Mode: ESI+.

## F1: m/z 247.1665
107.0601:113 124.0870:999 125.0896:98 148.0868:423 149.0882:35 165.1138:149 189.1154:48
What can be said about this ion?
Ion formula probably C12H19N6+. Observed at 975 s.
Fragment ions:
- 107.0601 = C6H7N2+
- 124.0870 = C6H10N3+
- 148.0868 = C8H10N3+ (loss of C4H9N3)
- 165.1138 = C8H13N4+ (loss of C4H6N2)

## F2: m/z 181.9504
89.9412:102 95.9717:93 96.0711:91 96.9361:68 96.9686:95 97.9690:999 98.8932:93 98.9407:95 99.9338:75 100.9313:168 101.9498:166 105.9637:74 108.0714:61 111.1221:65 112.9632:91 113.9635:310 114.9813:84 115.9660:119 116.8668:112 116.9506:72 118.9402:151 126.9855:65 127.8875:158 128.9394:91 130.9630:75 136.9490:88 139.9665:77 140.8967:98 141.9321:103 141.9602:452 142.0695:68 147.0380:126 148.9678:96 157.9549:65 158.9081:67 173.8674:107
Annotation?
Reads as inorganic or metal-containing ion. This scan alone may not settle the call. Observed at 992 s.

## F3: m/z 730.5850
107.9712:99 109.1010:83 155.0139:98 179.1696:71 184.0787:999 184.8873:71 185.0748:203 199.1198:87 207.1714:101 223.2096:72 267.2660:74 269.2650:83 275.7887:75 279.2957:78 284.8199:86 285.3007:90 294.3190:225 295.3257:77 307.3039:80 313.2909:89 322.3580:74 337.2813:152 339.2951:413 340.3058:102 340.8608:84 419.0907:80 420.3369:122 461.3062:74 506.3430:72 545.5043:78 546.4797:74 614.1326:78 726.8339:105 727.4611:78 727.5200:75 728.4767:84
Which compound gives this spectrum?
Ion formula probably C40H81N3O6P+. Much of the strong signal is not assigned to this ion. Observed at 780 s.

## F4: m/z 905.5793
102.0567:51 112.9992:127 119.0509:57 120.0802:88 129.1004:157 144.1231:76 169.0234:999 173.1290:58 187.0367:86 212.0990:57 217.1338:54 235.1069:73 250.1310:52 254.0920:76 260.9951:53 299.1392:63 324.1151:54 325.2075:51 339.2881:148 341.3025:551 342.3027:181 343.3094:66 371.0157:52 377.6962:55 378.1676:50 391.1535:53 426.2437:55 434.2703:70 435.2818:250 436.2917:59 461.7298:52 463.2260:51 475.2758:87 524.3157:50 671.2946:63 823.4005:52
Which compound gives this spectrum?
By mass alone: 169.0234 C6H5N2O4+, 144.1231 C5H14N5+. Observed at 668 s.

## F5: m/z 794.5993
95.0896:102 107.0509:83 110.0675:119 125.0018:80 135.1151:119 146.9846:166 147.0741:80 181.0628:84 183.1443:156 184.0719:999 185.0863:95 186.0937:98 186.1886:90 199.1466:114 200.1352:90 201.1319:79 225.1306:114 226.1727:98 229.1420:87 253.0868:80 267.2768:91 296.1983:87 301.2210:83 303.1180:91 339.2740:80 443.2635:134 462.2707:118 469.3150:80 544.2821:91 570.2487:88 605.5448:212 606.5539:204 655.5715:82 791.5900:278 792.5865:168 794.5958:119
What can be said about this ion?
A weak lead: PC O-38:5, C46H84NO7P, [M+H]+. This scan alone may not settle the call. Observed at 725 s.
Fragment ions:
- 146.9846 = C4H4O4P+
- 181.0628 = C6H14O4P+
- 184.0719 = C5H15NO4P+
- 199.1466 = C15H19+
- 229.1420 = C12H21O4+
- 253.0868 = C16H13O3+
- 606.5539 = C35H77NO4P+
- 794.5958 = precursor

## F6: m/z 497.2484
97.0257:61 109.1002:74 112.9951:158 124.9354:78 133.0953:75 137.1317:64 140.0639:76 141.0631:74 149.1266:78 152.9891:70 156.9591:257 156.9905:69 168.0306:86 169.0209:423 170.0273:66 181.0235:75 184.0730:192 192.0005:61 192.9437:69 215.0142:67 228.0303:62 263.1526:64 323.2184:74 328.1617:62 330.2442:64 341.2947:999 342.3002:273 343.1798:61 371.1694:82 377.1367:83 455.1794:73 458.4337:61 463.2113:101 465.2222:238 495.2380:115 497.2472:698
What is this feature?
Neutral losses: CH4O to 465.2222. Formula candidates: C25H41N2O4S2+ (score 0.09, explains 80%). Observed at 660 s.

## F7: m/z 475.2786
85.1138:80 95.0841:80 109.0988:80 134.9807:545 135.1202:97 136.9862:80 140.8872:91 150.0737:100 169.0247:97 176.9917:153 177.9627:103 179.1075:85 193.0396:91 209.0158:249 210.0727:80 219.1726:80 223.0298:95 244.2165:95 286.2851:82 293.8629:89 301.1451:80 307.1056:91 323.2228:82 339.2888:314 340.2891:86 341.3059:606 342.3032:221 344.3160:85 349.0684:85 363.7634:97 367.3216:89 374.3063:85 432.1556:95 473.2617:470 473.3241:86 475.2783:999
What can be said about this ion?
Ion formula probably C22H45NaO7P+. Observed at 648 s.
Ranked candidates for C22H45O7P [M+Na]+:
- CCCCCCCCCCCCCCCCCC(=O)OCC(O)COP(=O)(O)OC (0.39)
- none of these (0.61)
Fragment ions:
- 134.9807 = CH5NaO4P+
- 176.9917 = C3H7NaO5P+
- 179.1075 = C11H15O2+
- 323.2228 = C19H31O4+
- 341.3059 = C21H41O3+
- 475.2783 = precursor

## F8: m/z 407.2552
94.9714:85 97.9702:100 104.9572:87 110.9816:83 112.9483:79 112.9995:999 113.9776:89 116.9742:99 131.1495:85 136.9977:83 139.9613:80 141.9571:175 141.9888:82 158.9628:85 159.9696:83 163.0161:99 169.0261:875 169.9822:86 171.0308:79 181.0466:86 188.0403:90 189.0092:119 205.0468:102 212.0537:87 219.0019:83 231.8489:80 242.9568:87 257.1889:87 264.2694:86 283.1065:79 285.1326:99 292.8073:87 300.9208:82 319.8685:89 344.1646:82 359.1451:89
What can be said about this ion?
Ion formula probably C20H40O6P+. This scan alone may not settle the call. Observed at 621 s.
Ranked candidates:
- CCCCCCCCCCCCCCCC(=O)OCC1COP(=O)(OC)O1 as [M+H]+ (in silico) (0.10)
- CCCCCCCCCCCCCCCC(=O)OCC(O)COP(=O)(O)OC as [M+H-H2O]+ (0.05)
- none of these (0.85)
Fragment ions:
- 112.9995 = CH6O4P+
- 116.9742 = C3H2O3P+
- 163.0161 = C5H8O4P+
- 169.0261 = C4H10O5P+
- 257.1889 = C18H25O+

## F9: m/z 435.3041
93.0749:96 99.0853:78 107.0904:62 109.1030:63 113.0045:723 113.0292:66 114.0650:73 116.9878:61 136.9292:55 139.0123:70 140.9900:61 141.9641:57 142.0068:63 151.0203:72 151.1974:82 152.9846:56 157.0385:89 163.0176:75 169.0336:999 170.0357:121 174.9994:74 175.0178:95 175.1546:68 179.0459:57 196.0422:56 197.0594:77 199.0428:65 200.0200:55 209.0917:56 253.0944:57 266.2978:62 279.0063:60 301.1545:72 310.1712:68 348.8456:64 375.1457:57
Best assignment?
By mass alone: 139.0123 C5H3N2O3+, 114.0650 C4H8N3O+. Observed at 742 s.

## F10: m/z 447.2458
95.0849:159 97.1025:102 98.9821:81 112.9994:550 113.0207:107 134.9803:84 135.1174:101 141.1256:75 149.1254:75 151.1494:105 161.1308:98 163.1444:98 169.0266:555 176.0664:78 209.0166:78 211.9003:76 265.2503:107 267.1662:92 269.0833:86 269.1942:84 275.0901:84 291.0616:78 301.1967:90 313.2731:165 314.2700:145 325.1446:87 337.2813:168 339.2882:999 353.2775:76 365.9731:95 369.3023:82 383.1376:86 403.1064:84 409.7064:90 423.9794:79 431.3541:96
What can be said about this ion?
C20H41NaO7P+; most likely C20H41O7P as [M+Na]+. No structure assigned. Another ion of the same compound would help confirm this. Observed at 621 s.
Fragment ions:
- 95.0849 = C7H11+
- 113.0207 = C3H6NaO3+
- 134.9803 = CH5NaO4P+
- 135.1174 = C10H15+
- 209.0166 = C4H11NaO6P+
- 291.0616 = C9H17NaO7P+
- 313.2731 = C19H37O3+
- 339.2882 = C19H40NaO3+

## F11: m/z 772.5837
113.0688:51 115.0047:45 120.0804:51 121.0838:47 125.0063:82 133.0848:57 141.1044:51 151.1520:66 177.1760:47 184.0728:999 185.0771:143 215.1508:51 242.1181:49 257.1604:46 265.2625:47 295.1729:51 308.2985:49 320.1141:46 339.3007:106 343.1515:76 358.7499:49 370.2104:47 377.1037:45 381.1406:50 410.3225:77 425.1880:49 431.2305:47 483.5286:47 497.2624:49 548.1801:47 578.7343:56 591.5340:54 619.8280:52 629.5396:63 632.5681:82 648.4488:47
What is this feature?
Ion formula probably C43H83NO8P+. Observed at 714 s.
Fragment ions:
- 184.0728 = C5H15NO4P+
- 242.1181 = C15H16NO2+
- 410.3225 = C24H44NO4+
- 591.5340 = C38H71O4+
- 632.5681 = C37H79NO4P+

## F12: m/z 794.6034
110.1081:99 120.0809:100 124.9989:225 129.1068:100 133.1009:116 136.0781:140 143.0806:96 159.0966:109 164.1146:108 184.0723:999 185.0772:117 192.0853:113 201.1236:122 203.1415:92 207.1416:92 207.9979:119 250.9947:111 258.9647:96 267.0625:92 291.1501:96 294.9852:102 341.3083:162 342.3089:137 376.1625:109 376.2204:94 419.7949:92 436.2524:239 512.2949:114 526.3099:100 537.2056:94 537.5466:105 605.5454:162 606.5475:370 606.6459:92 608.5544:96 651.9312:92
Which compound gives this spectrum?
Probably PC O-38:5, C46H84NO7P, as [M+H]+. Observed at 715 s.
Fragment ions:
- 124.9989 = C2H6O4P+
- 133.1009 = C10H13+
- 184.0723 = C5H15NO4P+
- 203.1415 = C14H19O+
- 606.5475 = C38H72NO4+

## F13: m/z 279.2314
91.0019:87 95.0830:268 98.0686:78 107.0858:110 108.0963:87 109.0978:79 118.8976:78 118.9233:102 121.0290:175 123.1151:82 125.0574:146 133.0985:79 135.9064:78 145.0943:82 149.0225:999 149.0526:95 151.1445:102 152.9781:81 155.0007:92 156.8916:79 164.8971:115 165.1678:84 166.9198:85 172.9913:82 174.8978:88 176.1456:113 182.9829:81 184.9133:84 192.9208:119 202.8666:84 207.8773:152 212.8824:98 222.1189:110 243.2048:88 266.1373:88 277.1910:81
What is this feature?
Ion formula probably C18H31O2+. Much of the strong signal is not assigned to this ion. Observed at 626 s.

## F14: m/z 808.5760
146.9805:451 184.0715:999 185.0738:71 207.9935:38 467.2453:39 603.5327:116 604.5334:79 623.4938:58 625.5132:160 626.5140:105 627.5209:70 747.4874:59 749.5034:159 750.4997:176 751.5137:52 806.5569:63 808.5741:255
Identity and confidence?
Ion formula probably C44H84NNaO8P+. Another ion of the same compound would help confirm this. Observed at 730 s.
Fragment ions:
- 146.9805 = C2H5NaO4P+
- 749.5034 = C41H75NaO8P+ (loss of C3H9N)
- 750.4997 = C40H74NNaO8P+ (loss of C4H10)
- 808.5741 = precursor

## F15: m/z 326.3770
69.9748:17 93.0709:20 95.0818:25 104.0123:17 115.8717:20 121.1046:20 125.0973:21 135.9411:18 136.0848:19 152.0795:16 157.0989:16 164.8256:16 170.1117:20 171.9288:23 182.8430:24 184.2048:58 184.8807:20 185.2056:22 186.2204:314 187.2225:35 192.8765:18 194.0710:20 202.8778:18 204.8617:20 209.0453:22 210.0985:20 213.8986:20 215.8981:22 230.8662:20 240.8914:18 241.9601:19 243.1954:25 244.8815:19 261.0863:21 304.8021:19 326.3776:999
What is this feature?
Tentatively Didecyl-dimethylammonium, CCCCCCCCCC[N+](C)(C)CCCCCCCCCC or a related isomer (C22H48N, [M]+). Observed at 607 s.
Ranked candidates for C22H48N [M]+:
- Didecyl-dimethylammonium, CCCCCCCCCC[N+](C)(C)CCCCCCCCCC (0.58)
- none of these (0.42)
Fragment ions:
- 184.2048 = C12H26N+
- 186.2204 = C12H28N+
- 326.3776 = precursor

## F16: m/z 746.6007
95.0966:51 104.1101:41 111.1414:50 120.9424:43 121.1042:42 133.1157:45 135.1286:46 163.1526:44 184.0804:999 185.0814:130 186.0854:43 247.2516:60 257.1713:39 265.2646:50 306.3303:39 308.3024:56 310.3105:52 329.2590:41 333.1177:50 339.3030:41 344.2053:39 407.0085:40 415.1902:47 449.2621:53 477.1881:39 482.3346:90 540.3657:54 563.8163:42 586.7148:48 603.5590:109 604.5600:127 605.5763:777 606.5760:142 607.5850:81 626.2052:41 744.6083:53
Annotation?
Ion formula probably C42H85NO7P+. This scan alone may not settle the call. Observed at 742 s.
Fragment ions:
- 310.3105 = C20H40NO+
- 339.3030 = C25H39+
- 449.2621 = C22H42O7P+

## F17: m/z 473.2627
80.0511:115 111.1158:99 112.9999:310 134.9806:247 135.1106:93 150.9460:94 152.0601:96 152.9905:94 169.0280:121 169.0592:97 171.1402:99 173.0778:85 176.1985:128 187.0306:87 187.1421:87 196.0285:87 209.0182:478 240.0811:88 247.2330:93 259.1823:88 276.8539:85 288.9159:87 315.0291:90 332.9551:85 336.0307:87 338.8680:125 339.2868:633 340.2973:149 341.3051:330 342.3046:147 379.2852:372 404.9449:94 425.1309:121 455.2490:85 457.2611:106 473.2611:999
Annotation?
Ion formula probably C22H43NaO7P+. This scan alone may not settle the call. Observed at 633 s.

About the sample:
Source: Homo sapiens
Acquired on: maXis
Preparation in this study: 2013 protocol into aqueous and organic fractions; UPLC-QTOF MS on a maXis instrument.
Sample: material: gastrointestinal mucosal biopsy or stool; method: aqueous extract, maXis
Dataset: Human dataset
Accession: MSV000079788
